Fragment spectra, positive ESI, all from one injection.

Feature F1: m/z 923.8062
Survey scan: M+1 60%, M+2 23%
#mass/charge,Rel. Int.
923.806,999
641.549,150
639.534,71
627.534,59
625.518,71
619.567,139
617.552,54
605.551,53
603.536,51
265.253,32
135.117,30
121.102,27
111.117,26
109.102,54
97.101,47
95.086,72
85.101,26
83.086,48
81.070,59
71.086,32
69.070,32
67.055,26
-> C58H108NaO6+; most likely C58H108O6 as [M+Na]+. No structure assigned. tR 23.3 min. CE 27.5.
Fragment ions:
923.806 C58H108NaO6+ precursor
641.549 C40H74NaO4+
639.534 C40H72NaO4+
627.534 C39H72NaO4+
625.518 C39H70NaO4+
619.567 C38H76NaO4+
605.551 C37H74NaO4+
603.536 C37H72NaO4+
265.253 C18H33O+
111.117 C8H15+
109.102 C8H13+
97.101 C7H13+
95.086 C7H11+
85.101 C6H13+
83.086 C6H11+
81.070 C6H9+
71.086 C5H11+
69.070 C5H9+
67.055 C5H7+

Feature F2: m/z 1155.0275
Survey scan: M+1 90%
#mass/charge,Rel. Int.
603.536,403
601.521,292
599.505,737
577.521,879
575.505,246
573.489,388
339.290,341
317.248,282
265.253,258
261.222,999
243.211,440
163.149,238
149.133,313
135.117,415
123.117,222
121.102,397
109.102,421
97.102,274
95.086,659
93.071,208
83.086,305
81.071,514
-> Tentatively CCCCCC=CCC=CCCCCCCCC(=O)OCC(COC(=O)CCCCCCCC=CCC=CCCCCC)OC(=O)CCCCCC(CCCCCCCCCCC)OC(=O)CCCCCCCCCCCCCCC or a related isomer (C73H132O8, [M+NH4]+). tR 24.0 min. CE 27.5.
Fragment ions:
339.290 C21H39O3+
317.248 C21H33O2+
265.253 C18H33O+
261.222 C18H29O+
243.211 C18H27+
163.149 C12H19+
109.102 C8H13+
97.102 C7H13+
95.086 C7H11+
93.071 C7H9+
83.086 C6H11+
81.071 C6H9+
Ranked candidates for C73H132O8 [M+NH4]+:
CCCCCC=CCC=CCCCCCCCC(=O)OCC(COC(=O)CCCCCCCC=CCC=CCCCCC)OC(=O)CCCCCC(CCCCCCCCCCC)OC(=O)CCCCCCCCCCCCCCC 26%
CCCCCC=CCC=CCCCCCCCC(=O)OCC(COC(=O)CCCCCCCC=CCC=CCCCCC)OC(=O)CCCC(CCCCCCCCCCCCC)OC(=O)CCCCCCCCCCCCCCC 20%
CCCCCC=CCC=CCCCCCCCC(=O)OCC(COC(=O)CCCCCCCC=CCC=CCCCCC)OC(=O)CCCCCCCC(CCCCCCCCC)OC(=O)CCCCCCCCCCCCCCC 14%
something else 40%

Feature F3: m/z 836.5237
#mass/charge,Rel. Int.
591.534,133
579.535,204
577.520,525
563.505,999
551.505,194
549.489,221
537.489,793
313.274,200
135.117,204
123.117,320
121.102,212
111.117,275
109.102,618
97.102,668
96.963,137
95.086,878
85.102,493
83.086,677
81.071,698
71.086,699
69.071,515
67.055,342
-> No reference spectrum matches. Formula: undetermined. Low-mass fragments fit 111.117 C8H15+, 109.102 C8H13+, 97.102 C7H13+, 95.086 C7H11+, 85.102 C6H13+, 83.086 C6H11+, 81.071 C6H9+, 71.086 C5H11+, 69.071 C5H9+, 67.055 C5H7+. The spectrum may be mixed. tR 21.8 min. CE 27.5.

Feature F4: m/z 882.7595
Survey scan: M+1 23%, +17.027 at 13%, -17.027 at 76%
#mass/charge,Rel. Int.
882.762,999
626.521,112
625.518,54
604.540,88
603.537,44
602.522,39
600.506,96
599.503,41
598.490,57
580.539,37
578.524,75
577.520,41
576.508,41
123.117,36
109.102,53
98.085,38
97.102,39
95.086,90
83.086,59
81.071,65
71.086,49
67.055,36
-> Composition C55H102NaO6+; not identified further. The selected precursor is its M+1 isotope peak. tR 22.4 min. CE 27.5.

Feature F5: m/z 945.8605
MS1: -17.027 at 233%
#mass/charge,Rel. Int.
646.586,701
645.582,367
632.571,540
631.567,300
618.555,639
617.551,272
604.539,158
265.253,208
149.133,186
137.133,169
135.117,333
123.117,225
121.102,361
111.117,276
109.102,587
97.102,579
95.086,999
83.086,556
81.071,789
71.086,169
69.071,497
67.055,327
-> Tentative composition C59H113N2O6+. Another ion of the same compound would help confirm this. tR 22.6 min. CE 27.5.
Fragment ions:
645.582 C37H77N2O6+
631.567 C36H75N2O6+
617.551 C35H73N2O6+
111.117 C8H15+
109.102 C8H13+
97.102 C7H13+
95.086 C7H11+
83.086 C6H11+
81.071 C6H9+
71.086 C5H11+
69.071 C5H9+
67.055 C5H7+

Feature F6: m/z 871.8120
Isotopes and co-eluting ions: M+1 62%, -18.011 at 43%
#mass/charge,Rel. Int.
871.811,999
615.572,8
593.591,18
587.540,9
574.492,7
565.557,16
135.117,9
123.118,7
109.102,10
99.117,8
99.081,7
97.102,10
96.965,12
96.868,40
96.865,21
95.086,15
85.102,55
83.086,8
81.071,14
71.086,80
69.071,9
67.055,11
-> Tentative composition C55H108NaO5+. tR 25.5 min. CE 27.5.
Fragment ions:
871.811 C55H108NaO5+ precursor
615.572 C39H76NaO3+
593.591 C39H77O3+
587.540 C37H72NaO3+
565.557 C37H73O3+
109.102 C8H13+
99.117 C7H15+
99.081 C6H11O+
97.102 C7H13+
95.086 C7H11+
85.102 C6H13+
83.086 C6H11+
81.071 C6H9+
71.086 C5H11+
69.071 C5H9+
67.055 C5H7+

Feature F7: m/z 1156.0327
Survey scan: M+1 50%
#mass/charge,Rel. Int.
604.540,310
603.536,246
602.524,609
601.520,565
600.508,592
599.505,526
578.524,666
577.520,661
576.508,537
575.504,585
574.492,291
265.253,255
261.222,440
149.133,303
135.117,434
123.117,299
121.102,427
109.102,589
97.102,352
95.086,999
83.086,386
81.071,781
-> Composition C73H136NO8+; not identified further. The selected precursor is its M+1 isotope peak. tR 23.8 min. CE 27.5.

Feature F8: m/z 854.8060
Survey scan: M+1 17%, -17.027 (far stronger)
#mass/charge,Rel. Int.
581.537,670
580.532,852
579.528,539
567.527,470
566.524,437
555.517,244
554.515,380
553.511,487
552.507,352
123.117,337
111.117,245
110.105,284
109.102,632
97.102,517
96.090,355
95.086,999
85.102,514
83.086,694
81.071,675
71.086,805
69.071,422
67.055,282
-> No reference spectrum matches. Formula: undetermined. Low-mass fragments fit 111.117 C8H15+, 109.102 C8H13+, 97.102 C7H13+, 95.086 C7H11+, 85.102 C6H13+, 83.086 C6H11+, 81.071 C6H9+, 71.086 C5H11+, 69.071 C5H9+, 67.055 C5H7+. tR 22.3 min. CE 27.5.

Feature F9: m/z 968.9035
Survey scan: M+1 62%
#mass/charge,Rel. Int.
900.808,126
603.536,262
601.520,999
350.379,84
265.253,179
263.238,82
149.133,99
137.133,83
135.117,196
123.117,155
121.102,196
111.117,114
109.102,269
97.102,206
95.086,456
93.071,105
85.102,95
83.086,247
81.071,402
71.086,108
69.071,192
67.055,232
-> Tentative composition C63H118NO5+. Another ion of the same compound would help confirm this. tR 24.3 min. CE 27.5.
Fragment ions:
603.536 C39H71O4+
601.520 C39H69O4+
350.379 C24H48N+
265.253 C18H33O+
263.238 C18H31O+
111.117 C8H15+
109.102 C8H13+
97.102 C7H13+
95.086 C7H11+
93.071 C7H9+
85.102 C6H13+
83.086 C6H11+
81.071 C6H9+
71.086 C5H11+
69.071 C5H9+
67.055 C5H7+

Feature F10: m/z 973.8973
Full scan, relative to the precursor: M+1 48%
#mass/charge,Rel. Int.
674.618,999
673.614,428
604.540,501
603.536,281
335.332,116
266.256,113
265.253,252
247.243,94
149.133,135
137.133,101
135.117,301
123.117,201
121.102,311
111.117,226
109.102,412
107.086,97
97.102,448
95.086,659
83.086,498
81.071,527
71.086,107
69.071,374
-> Composition C62H118NO6+; not identified further. The selected precursor is its M+1 isotope peak. tR 23.6 min. CE 27.5.

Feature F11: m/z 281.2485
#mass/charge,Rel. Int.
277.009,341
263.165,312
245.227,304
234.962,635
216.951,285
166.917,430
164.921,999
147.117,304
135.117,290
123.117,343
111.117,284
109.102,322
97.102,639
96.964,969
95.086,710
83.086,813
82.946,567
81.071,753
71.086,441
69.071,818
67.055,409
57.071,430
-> Composition C18H33O2+; not identified further. The spectrum may be mixed. tR 33.1 min. CE 27.5.
Fragment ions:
245.227 C18H29+ (loss of 2 H2O)
147.117 C11H15+
111.117 C8H15+
109.102 C8H13+
97.102 C7H13+
95.086 C7H11+
83.086 C6H11+
81.071 C6H9+
71.086 C5H11+
69.071 C5H9+
67.055 C5H7+
57.071 C4H9+

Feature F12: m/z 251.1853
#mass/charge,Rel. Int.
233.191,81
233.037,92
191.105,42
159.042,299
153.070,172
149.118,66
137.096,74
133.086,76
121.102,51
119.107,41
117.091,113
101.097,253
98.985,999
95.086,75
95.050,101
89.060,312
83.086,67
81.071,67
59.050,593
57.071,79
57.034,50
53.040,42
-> C12H27O5+; most likely C12H26O5 as [M+H]+. No structure assigned. The spectrum may be mixed. tR 25.4 min. CE 27.5.

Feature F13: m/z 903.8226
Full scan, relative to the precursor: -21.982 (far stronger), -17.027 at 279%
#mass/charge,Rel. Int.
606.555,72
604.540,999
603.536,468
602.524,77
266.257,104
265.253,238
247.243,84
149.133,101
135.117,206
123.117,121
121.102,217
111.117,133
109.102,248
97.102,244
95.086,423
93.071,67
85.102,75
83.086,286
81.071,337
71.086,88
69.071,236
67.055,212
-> Composition C57H108NO6+; not identified further. The selected precursor is its M+1 isotope peak. tR 24.1 min. CE 27.5.

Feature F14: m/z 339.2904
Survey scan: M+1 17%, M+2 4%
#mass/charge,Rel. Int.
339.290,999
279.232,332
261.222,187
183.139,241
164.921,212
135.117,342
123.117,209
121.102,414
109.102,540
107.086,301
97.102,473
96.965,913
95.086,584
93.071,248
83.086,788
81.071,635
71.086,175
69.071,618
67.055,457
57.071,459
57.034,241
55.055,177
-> Composition C21H39O3+; not identified further. Possibly formed in the source. tR 32.9 min. CE 27.5.
Fragment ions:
339.290 C21H39O3+ precursor
261.222 C18H29O+ (loss of C3H10O2)
183.139 C11H19O2+
109.102 C8H13+
107.086 C8H11+
97.102 C7H13+
95.086 C7H11+
93.071 C7H9+
83.086 C6H11+
81.071 C6H9+
71.086 C5H11+
69.071 C5H9+
67.055 C5H7+
57.071 C4H9+
57.034 C3H5O+
55.055 C4H7+

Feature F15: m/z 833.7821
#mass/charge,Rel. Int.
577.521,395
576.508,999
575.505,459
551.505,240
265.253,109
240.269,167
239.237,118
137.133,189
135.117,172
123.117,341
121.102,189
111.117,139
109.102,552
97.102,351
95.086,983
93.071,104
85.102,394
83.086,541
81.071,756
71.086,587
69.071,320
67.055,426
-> Composition C53H102NO5+; not identified further. Class: Glycerolipids. The selected precursor is its M+1 isotope peak. tR 22.1 min. CE 27.5.

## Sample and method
Organism: Homo sapiens
Acquired on: Thermo Q Exactive Orbitrap
Study design: Lipid composition of human white adipose tissue from abdominal and gluteal depots was compared in paired samples from healthy donors. Lipids were separated by three-phase extraction into neutral (hexane) and polar (acetonitrile) phases and analysed by LC-MS/MS.
This injection: extract: hexane phase (neutral lipids); material: adipose tissue; clinical group: healthy; sample source: Abdominal WAT; chromatography: Reversed phase; Thermo Accucore C18 (150 x 2.1mm,2.6um)
Dataset: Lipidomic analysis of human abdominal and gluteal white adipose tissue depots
